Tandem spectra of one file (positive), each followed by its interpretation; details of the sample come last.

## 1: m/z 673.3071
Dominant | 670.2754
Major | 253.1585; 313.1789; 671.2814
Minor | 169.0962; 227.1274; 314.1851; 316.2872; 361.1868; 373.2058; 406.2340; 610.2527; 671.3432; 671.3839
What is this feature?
Ion formula probably C32H49O15+. Another ion of the same compound would help confirm this. Elutes at 3.8 min.

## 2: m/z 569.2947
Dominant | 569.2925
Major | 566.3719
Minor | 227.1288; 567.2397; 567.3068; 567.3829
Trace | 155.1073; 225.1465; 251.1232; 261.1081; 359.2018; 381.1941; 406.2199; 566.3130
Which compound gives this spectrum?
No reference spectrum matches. No confident formula. By mass alone: 155.1073 C9H15O2+. Elutes at 3.7 min.

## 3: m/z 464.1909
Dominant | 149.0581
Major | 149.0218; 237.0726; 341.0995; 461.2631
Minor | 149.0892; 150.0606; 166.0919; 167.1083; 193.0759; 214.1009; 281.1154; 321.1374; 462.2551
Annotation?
Ion formula probably C23H30NO9+. Another ion of the same compound would help confirm this. Elutes at 3.6 min.

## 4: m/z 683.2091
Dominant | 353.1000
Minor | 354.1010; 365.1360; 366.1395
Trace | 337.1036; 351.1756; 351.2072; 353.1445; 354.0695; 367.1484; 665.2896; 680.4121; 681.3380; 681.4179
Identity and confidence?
Ion formula probably C36H36NaO12+. (p = 0.57). Elutes at 3.7 min.
Peak assignments: 353.1445 C14H25O10+

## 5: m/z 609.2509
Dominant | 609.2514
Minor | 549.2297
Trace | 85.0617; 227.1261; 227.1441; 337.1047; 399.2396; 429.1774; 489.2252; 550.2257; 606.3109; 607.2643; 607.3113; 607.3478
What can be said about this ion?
Ion formula probably C28H42NaO13+. A better scan would help confirm this. Elutes at 3.7 min.

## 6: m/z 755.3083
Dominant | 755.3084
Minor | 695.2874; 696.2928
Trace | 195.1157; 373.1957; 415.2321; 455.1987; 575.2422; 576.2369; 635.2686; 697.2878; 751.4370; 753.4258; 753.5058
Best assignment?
Ion formula probably C34H52NaO17+. (p = 0.51). Elutes at 3.8 min.
Peak assignments: 195.1157 C15H15+; 455.1987 C24H32NaO7+; 575.2422 C28H40NaO11+; 755.3084 C34H52NaO17+ precursor

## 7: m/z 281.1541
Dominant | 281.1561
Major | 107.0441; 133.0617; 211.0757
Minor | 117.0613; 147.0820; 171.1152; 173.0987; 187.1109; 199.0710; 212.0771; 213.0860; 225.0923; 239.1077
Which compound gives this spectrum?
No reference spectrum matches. No confident formula. Mass differences fit C3H6 to 239.1077, C4H8 to 225.0923. Elutes at 3.6 min.

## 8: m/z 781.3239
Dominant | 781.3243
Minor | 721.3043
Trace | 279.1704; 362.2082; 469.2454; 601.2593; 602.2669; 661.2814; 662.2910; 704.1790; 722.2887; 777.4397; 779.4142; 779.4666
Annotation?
Ion formula probably C36H54NaO17+. (p = 0.59). Elutes at 3.9 min.
Peak assignments: 469.2454 C24H37O9+; 601.2593 C30H42NaO11+; 781.3243 C36H54NaO17+ precursor

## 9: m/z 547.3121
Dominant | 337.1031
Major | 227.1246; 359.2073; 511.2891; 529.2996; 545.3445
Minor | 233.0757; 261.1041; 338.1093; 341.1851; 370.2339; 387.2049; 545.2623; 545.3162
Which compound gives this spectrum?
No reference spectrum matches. No confident formula. Mass differences fit H2O to 529.2996, 2 H2O to 511.2891. Elutes at 3.7 min.

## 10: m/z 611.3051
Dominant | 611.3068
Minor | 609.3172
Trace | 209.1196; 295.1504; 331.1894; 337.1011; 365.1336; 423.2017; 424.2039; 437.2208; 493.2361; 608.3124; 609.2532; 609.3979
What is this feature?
Ion formula C29H48NaO12+; adduct and structure open. Another ion of the same compound would help confirm this. (p = 0.97). Elutes at 3.9 min.
Peak assignments: 423.2017 C22H31O8+; 611.3068 C29H48NaO12+ precursor

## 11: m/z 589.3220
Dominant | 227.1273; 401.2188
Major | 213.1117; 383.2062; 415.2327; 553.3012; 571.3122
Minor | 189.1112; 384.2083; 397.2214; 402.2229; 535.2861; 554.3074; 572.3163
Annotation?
Ion formula probably C29H49O12+. Elutes at 3.9 min.
Peak assignments: 189.1112 C9H17O4+; 213.1117 C11H17O4+; 227.1273 C12H19O4+; 383.2062 C20H31O7+; 397.2214 C21H33O7+; 401.2188 C20H33O8+; 415.2327 C21H35O8+; 535.2861 C29H43O9+ loss of 3 H2O; 553.3012 C29H45O10+ loss of 2 H2O; 571.3122 C29H47O11+ loss of H2O

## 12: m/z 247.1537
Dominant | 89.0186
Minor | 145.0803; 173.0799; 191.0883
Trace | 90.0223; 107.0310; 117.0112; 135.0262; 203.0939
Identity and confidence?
Ion formula probably C12H23O5+. A better scan would help confirm this. Much of the strong signal is not assigned to this ion. Elutes at 3.8 min.

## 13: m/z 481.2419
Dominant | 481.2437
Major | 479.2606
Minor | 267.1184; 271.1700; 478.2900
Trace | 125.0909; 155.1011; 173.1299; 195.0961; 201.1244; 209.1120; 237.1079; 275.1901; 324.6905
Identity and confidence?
Ion formula probably C25H37O9+. Another ion of the same compound would help confirm this. Elutes at 3.7 min.

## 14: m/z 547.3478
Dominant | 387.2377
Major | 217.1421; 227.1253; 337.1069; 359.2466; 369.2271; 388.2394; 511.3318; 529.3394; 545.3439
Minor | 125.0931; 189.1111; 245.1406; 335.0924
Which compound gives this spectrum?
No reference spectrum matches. Tentative formulas, best first: C29H47N4O6+, score 0.14. Mass differences fit H2O to 529.3394. Elutes at 3.9 min.

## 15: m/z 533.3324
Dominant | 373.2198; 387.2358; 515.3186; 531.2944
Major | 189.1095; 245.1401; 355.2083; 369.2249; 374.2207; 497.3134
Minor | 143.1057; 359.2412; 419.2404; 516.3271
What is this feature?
C27H49O10+; most likely C27H48O10 as [M+H]+. No structure assigned. A better scan would help confirm this. (p = 0.74). Elutes at 3.7 min.
Peak assignments: 143.1057 C8H15O2+; 189.1095 C9H17O4+; 355.2083 C19H31O6+; 359.2412 C19H35O6+; 369.2249 C20H33O6+; 373.2198 C19H33O7+; 387.2358 C20H35O7+; 419.2404 C24H35O6+; 497.3134 C27H45O8+ loss of 2 H2O; 515.3186 C27H47O9+ loss of H2O

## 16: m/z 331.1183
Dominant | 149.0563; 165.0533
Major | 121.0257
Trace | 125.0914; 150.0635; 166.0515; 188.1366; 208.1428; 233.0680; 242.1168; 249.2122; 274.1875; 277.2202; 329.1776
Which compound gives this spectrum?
Ion formula C18H19O6+; adduct and structure open. A better scan would help confirm this. Much of the strong signal is not assigned to this ion. Elutes at 3.7 min.

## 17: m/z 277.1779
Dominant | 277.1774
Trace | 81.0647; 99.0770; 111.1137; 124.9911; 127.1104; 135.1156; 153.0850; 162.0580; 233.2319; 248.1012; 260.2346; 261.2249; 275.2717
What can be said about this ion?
Ion formula probably C15H26NaO3+. A better scan would help confirm this. Elutes at 3.8 min.

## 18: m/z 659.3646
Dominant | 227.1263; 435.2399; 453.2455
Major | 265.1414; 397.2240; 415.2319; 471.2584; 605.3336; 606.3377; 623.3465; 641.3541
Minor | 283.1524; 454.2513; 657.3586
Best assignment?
Ion formula probably C33H55O13+. A better scan would help confirm this. (p = 0.70). Elutes at 3.9 min.
Peak assignments: 227.1263 C12H19O4+; 265.1414 C15H21O4+; 283.1524 C15H23O5+; 397.2240 C21H33O7+; 415.2319 C21H35O8+; 435.2399 C24H35O7+; 453.2455 C24H37O8+; 471.2584 C24H39O9+; 605.3336 C33H49O10+ loss of 3 H2O; 623.3465 C33H51O11+ loss of 2 H2O; 641.3541 C33H53O12+ loss of H2O

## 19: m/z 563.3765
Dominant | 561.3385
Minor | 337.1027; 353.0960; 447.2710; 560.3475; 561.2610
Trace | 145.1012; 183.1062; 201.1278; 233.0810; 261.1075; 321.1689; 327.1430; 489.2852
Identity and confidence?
Ion formula probably C27H56NaO10+. Another ion of the same compound would help confirm this. Elutes at 3.7 min.

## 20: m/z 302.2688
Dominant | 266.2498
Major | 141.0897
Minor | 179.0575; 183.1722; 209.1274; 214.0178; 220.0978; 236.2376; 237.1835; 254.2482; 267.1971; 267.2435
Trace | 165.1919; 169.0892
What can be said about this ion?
Ion formula probably C17H36NO3+. A better scan would help confirm this. Elutes at 3.7 min.

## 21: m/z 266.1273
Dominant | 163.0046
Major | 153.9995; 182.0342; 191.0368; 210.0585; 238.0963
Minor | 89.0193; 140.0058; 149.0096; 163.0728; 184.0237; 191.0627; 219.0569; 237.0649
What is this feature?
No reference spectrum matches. No confident formula. Mass differences fit C2H4 to 238.0963. Elutes at 3.8 min.

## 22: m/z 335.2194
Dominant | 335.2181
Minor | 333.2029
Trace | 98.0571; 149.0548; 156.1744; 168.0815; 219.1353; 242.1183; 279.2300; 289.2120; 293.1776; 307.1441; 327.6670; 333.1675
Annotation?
Ion formula probably C20H31O4+. A better scan would help confirm this. Elutes at 3.7 min.

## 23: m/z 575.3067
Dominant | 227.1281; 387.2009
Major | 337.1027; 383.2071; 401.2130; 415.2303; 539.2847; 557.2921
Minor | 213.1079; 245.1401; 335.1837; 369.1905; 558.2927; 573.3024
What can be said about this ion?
Ion formula probably C28H47O12+. Elutes at 3.8 min.
Peak assignments: 227.1281 C12H19O4+; 335.1837 C19H27O5+; 369.1905 C19H29O7+; 383.2071 C20H31O7+; 387.2009 C19H31O8+; 401.2130 C20H33O8+; 415.2303 C21H35O8+; 539.2847 C28H43O10+ loss of 2 H2O; 557.2921 C28H45O11+ loss of H2O

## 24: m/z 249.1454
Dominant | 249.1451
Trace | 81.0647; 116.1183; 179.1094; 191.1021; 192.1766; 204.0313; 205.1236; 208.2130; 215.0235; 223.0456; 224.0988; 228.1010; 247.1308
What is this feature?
Ion formula probably C13H22NaO3+. Another ion of the same compound would help confirm this. Elutes at 3.6 min.

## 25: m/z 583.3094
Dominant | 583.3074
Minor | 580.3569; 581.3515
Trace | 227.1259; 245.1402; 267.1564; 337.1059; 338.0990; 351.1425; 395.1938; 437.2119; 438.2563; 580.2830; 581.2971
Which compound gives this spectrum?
Ion formula probably C28H48NaO11+. Another ion of the same compound would help confirm this. Elutes at 3.8 min.

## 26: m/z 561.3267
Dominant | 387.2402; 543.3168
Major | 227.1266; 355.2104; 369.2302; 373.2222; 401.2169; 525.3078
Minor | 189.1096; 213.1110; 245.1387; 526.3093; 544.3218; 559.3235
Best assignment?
Ion formula probably C28H49O11+. Elutes at 3.8 min.
Peak assignments: 189.1096 C9H17O4+; 213.1110 C11H17O4+; 227.1266 C12H19O4+; 245.1387 C12H21O5+; 355.2104 C19H31O6+; 373.2222 C19H33O7+; 401.2169 C20H33O8+; 525.3078 C28H45O9+ loss of 2 H2O; 543.3168 C28H47O10+ loss of H2O

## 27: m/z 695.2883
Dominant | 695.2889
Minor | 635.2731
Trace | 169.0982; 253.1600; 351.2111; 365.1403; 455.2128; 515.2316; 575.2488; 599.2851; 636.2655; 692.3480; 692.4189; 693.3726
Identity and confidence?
Ion formula probably C32H48NaO15+. A better scan would help confirm this. (p = 0.79). Elutes at 3.8 min.
Peak assignments: 253.1600 C18H21O+; 455.2128 C19H35O12+; 635.2731 C32H43O13+ loss of H5NaO2; 695.2889 C32H48NaO15+ precursor

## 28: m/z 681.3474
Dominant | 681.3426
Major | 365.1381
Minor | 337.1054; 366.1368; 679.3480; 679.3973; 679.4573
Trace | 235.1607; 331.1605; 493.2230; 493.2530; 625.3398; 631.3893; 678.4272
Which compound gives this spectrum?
Ion formula probably C33H54NaO13+. Another ion of the same compound would help confirm this. (p = 0.69). Elutes at 3.9 min.
Peak assignments: 331.1605 C12H27O10+; 493.2530 C30H37O6+; 681.3426 C33H54NaO13+ precursor

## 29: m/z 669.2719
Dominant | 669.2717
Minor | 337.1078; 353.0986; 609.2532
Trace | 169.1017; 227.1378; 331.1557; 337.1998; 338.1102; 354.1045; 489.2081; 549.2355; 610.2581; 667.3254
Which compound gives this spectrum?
Ion formula probably C30H46NaO15+. (p = 0.69). Elutes at 3.7 min.
Peak assignments: 169.1017 C13H13+; 227.1378 C14H20NaO+; 489.2081 C24H34NaO9+; 549.2355 C28H37O11+; 669.2717 C30H46NaO15+ precursor

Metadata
Sample origin: Homo sapiens
Acquired on: maXis
Clinical group: healthy
Material: skin
Data set: DrugMetabolism
Tags: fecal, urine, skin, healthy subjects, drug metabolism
